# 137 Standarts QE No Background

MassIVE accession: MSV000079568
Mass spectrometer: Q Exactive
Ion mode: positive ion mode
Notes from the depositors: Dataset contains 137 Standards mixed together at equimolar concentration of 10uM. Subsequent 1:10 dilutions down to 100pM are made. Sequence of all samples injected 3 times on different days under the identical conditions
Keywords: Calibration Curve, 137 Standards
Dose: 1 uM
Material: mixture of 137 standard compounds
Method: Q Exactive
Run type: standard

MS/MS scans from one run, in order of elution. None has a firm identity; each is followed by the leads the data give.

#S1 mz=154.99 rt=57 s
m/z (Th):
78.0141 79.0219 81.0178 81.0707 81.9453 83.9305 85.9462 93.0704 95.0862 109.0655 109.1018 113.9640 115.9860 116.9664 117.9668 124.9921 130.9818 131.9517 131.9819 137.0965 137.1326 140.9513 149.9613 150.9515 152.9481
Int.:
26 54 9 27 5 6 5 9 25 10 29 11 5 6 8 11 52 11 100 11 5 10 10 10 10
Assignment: Not annotated.

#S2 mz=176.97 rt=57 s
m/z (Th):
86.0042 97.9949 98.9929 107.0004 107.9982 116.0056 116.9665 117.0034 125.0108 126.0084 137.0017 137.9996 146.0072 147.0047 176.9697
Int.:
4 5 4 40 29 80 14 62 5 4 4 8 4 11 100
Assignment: Likely inorganic or metal-containing ion. This scan alone may not settle the call. (p = 0.78)

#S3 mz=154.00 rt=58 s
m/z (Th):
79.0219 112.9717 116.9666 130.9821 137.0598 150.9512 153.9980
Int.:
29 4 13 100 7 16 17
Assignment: Likely inorganic or metal-containing ion. (p = 0.80)
